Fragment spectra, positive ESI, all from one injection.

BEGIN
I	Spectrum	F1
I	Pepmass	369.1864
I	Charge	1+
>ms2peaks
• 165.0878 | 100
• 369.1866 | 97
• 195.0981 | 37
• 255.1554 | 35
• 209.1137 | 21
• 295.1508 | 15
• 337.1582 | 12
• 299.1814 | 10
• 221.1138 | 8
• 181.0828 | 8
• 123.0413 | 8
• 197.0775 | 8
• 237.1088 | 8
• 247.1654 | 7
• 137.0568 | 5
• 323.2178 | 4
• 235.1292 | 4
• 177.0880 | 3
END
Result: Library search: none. Ranked ion formulas (unconfirmed): C17H30NaO7+ (92% of fragment height). Elutes at 5.3 min.

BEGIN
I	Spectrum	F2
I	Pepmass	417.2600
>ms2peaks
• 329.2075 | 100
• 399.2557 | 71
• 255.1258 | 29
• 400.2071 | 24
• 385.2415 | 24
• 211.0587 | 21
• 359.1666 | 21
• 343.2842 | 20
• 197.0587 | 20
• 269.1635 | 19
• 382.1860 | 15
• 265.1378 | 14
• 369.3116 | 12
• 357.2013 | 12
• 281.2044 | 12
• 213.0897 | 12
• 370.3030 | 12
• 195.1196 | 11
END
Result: Tentative composition C23H38NaO5+. Elutes at 5.4 min.

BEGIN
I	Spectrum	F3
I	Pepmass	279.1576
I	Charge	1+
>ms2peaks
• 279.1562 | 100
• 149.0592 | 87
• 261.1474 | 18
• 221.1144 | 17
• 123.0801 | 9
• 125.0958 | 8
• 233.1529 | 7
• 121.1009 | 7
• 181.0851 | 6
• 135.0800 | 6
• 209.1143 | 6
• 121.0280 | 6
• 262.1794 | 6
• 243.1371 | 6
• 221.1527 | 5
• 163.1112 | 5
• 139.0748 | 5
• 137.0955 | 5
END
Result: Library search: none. Ranked ion formulas (unconfirmed): C16H23O4+ (81% of fragment height). Assuming C16H23O4+: assigned ions: 261.1474 C16H21O3+, 243.1371 C16H19O2+, 233.1529 C15H21O2+, 221.1527 C14H21O2+, 181.0851 C10H13O3+, 163.1112 C11H15O+, 149.0592 C9H9O2+, 139.0748 C8H11O2+, 137.0955 C9H13O+, 135.0800 C9H11O+, 125.0958 C8H13O+, 123.0801 C8H11O+, 121.1009 C9H13+, 121.0280 C7H5O2+. Losses from the precursor: H2O to 261.1474. Elutes at 5.8 min.

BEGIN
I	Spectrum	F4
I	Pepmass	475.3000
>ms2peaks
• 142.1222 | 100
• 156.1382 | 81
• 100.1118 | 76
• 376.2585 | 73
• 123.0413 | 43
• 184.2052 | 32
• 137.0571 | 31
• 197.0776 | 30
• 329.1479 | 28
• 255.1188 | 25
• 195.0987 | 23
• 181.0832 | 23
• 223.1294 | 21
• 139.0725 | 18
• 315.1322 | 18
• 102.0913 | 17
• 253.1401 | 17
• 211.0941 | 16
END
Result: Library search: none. No formula scored well. Small ions: 156.1382 C9H18NO+, 102.0913 C5H12NO+, 100.1118 C6H14N+. Elutes at 6.0 min.

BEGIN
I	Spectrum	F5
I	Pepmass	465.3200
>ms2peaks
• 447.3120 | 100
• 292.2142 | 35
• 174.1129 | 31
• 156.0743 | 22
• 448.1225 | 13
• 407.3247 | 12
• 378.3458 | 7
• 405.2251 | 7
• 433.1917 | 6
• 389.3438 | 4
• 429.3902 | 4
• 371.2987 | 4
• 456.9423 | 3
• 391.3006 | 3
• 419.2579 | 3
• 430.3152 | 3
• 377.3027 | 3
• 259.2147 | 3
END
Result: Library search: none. No formula scored well. Losses from the precursor: H2O to 447.3120. Small ions: 174.1129 C8H16NO3+. Elutes at 6.0 min.

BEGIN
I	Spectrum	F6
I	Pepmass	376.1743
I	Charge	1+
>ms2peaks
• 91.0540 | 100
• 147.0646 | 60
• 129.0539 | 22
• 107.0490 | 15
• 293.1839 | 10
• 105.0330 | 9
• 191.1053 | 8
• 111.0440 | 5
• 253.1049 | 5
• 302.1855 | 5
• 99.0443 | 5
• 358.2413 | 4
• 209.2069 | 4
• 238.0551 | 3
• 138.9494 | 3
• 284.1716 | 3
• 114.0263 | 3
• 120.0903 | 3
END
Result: C20H26NO6+; most likely C20H22O6 as [M+NH4]+. No structure assigned. Elutes at 6.2 min.
Annotated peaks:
  91.0540 C7H7+
  99.0443 C5H7O2+
  105.0330 C7H5O+
  107.0490 C7H7O+
  111.0440 C6H7O2+
  129.0539 C6H9O3+
  147.0646 C6H11O4+
  191.1053 C12H15O2+ loss of C8H11NO4
Possible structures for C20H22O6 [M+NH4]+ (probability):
  OCC(O)C1OC(c2ccccc2)OC2COC(c3ccccc3)OC21: 0.13
  OC1COC(c2ccccc2)OC1C(O)C1COC(c2ccccc2)O1: 0.08
  OCC1OC(c2ccccc2)OC2C(CO)OC(c3ccccc3)OC12: 0.08
  OC(C1COC(c2ccccc2)O1)C(O)C1COC(c2ccccc2)O1: 0.07
  OC1COC(c2ccccc2)OC(C2COC(c3ccccc3)O2)C1O: 0.05
  other: 0.59

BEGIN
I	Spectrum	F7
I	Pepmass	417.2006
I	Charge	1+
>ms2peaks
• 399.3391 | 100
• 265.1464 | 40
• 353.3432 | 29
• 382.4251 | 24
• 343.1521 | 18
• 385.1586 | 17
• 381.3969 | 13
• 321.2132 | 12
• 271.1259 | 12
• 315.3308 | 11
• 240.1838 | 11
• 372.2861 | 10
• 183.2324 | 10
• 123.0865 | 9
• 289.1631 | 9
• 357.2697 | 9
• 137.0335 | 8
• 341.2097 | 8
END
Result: Tentative composition C22H29N2O6+. This ion alone may not settle the call. Some main peaks are unassigned, so the spectrum may be mixed. Elutes at 6.3 min.

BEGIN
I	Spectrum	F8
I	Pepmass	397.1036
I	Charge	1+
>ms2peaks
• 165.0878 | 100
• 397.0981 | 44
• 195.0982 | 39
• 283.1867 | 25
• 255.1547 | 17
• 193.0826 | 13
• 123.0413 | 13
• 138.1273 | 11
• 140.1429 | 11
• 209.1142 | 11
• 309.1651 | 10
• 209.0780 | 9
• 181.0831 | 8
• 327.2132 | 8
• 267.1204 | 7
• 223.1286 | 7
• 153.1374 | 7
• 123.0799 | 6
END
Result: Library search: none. No formula scored well. Small ions: 153.1374 C9H17N2+, 140.1429 C9H18N+, 138.1273 C9H16N+. Elutes at 6.4 min.

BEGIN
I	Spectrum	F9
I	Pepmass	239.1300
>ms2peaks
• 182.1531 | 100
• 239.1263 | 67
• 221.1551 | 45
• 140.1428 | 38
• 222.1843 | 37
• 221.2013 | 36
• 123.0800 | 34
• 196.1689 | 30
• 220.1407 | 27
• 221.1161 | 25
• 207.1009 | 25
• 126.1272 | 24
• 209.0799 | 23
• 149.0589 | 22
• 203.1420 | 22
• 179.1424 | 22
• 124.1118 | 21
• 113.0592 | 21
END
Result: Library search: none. No formula scored well. Small ions: 126.1272 C8H16N+, 124.1118 C8H14N+. Elutes at 6.7 min.

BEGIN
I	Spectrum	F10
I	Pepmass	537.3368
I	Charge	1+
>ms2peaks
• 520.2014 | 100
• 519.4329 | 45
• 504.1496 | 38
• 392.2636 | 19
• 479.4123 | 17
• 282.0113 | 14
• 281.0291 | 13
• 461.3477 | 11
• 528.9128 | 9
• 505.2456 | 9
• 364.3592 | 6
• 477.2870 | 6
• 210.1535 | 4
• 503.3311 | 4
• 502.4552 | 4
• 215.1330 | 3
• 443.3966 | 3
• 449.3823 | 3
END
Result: Reads as siloxane background ion. This scan alone may not settle the call. Elutes at 6.8 min.

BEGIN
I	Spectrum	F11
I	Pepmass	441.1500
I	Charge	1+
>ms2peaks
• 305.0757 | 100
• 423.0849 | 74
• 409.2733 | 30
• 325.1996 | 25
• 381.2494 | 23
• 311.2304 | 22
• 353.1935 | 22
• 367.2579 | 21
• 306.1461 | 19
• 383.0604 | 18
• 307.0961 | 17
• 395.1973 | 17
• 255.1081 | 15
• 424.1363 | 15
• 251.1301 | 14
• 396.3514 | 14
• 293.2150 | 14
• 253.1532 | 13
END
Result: Composition C22H26NaO8+; not identified further. This scan alone may not settle the call. Some main peaks are unassigned, so the spectrum may be mixed. Elutes at 6.8 min.

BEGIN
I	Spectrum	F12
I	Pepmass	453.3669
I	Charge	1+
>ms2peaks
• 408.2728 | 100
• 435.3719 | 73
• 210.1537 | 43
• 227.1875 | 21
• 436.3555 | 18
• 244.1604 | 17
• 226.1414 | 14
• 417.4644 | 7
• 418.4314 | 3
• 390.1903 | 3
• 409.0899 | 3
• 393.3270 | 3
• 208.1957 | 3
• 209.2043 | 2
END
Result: Tentative composition C26H49N2O4+. This scan alone may not settle the call. Some main peaks are unassigned, so the spectrum may be mixed. Elutes at 7.0 min.

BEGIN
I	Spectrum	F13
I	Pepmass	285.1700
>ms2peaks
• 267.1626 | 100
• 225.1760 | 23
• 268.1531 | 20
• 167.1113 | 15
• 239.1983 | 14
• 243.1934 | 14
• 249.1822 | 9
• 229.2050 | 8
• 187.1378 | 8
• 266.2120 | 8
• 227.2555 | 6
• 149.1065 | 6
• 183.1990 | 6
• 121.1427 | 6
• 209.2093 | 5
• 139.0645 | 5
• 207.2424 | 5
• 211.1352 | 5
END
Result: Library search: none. Ranked ion formulas (unconfirmed): C14H26N2O2P+ (30% of fragment height). Small ions: 149.1065 C9H13N2+. Elutes at 7.1 min.

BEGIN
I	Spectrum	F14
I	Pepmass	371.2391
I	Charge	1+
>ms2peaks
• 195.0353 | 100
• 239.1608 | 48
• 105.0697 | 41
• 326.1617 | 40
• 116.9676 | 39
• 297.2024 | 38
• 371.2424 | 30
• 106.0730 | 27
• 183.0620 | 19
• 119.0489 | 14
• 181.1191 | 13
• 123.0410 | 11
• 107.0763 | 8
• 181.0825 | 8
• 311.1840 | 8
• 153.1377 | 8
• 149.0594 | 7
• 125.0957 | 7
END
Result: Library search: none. No formula scored well. Small ions: 153.1377 C9H17N2+, 105.0697 C8H9+. Elutes at 7.5 min.

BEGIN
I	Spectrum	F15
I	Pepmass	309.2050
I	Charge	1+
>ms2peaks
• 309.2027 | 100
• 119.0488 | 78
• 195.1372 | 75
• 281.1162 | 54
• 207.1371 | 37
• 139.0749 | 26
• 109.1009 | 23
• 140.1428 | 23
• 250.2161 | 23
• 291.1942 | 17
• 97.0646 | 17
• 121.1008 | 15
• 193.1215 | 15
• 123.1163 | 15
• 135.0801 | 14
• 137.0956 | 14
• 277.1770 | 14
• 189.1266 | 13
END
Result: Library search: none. No formula scored well. Losses from the precursor: H2O to 291.1942. Small ions: 140.1428 C9H18N+, 123.1163 C9H15+, 121.1008 C9H13+, 109.1009 C8H13+, 97.0646 C6H9O+. Elutes at 9.1 min.

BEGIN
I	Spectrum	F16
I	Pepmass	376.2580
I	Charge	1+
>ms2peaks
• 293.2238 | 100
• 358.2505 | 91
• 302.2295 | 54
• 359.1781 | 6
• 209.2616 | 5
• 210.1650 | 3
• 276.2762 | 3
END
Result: Tentative composition C21H34N3O3+. This ion alone may not settle the call. Elutes at 9.8 min.

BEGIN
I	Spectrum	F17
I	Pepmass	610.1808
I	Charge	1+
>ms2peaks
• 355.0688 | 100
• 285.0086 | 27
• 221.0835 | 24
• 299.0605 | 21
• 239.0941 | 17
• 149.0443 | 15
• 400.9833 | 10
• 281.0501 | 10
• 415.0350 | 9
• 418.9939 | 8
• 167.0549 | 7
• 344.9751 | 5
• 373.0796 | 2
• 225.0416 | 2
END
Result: Reads as siloxane background ion. Elutes at 10.2 min.

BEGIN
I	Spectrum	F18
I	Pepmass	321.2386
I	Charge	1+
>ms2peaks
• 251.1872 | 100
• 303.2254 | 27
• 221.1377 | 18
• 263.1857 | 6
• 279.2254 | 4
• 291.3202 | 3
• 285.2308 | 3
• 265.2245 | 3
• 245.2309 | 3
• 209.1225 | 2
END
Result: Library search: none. Ranked ion formulas (unconfirmed): C15H33N2O5+ (55% of fragment height). Elutes at 10.9 min.

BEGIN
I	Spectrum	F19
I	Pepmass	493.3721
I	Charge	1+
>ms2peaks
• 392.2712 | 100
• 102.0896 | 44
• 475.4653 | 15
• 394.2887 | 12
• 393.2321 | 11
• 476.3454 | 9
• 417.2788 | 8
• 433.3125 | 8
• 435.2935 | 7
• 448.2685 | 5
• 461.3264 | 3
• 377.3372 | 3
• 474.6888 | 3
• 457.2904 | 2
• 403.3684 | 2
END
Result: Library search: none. Ranked ion formulas (unconfirmed): C27H49N4O4+ (30% of fragment height). Elutes at 11.6 min.

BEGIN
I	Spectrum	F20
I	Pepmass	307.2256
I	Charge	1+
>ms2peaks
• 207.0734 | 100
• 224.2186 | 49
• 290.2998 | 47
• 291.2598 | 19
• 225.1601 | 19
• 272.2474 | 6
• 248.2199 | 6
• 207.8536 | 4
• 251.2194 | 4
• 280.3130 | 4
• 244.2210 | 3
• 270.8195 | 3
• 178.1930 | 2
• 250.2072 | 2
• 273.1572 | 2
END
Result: Tentative composition C19H31O3+. This ion alone may not settle the call. Some main peaks are unassigned, so the spectrum may be mixed. Elutes at 11.6 min.

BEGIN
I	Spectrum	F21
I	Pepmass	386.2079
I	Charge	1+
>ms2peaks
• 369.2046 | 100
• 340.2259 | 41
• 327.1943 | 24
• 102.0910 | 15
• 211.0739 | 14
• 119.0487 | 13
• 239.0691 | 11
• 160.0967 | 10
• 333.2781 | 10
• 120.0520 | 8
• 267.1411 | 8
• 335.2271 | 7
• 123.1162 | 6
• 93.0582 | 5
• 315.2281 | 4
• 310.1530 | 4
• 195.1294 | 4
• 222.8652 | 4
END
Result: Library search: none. No formula scored well. Small ions: 160.0967 C7H14NO3+, 123.1162 C9H15+. Elutes at 11.6 min.

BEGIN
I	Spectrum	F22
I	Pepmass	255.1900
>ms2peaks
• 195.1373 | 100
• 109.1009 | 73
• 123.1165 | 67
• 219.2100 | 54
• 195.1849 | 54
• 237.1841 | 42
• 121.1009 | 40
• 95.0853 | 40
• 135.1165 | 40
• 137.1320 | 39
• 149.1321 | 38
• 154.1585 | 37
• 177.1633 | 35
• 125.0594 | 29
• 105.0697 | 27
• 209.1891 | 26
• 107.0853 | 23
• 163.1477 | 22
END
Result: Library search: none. No formula scored well. Small ions: 163.1477 C12H19+, 154.1585 C10H20N+, 149.1321 C11H17+, 137.1320 C10H17+, 135.1165 C10H15+, 123.1165 C9H15+, 121.1009 C9H13+, 109.1009 C8H13+, 107.0853 C8H11+, 95.0853 C7H11+. Elutes at 12.5 min.

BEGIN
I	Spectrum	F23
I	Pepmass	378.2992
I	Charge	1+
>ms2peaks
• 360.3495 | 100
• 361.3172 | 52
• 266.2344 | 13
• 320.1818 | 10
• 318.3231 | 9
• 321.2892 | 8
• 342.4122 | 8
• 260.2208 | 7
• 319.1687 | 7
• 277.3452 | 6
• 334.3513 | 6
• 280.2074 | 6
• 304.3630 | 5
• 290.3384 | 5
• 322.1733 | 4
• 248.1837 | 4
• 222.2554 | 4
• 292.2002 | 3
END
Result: Tentative composition C23H40NO3+. Some main peaks are unassigned, so the spectrum may be mixed. Elutes at 12.8 min.

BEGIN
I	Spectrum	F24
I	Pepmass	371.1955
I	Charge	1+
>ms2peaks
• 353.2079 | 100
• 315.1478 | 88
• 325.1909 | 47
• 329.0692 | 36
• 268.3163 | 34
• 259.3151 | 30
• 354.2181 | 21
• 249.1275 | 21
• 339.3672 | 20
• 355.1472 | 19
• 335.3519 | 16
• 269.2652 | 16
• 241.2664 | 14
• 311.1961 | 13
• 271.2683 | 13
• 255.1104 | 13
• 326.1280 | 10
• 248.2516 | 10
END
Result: Tentative composition C21H27N2O4+. Some main peaks are unassigned, so the spectrum may be mixed. Elutes at 13.7 min.

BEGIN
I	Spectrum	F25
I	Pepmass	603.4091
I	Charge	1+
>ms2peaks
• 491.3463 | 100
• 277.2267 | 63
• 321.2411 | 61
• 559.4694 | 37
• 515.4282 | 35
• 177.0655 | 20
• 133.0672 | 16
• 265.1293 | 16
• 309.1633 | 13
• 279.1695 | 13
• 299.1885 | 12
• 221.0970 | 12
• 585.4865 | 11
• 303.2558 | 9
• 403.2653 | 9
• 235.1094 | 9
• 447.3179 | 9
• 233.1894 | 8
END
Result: Composition C32H59O10+; not identified further. This scan alone may not settle the call. Some main peaks are unassigned, so the spectrum may be mixed. Elutes at 14.3 min.

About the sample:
Sample origin: Homo sapiens
Mass spectrometer: LTQ Orbitrap Velos
Study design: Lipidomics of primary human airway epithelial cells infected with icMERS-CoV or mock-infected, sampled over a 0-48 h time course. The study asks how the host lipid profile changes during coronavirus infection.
This injection: material: primary human airway epithelial cells; method: lipidomics LC-MS/MS positive mode, HSS T3 column, LTQ Orbitrap Velos; time: 24 h; treatment: icMERS-CoV infection
Title: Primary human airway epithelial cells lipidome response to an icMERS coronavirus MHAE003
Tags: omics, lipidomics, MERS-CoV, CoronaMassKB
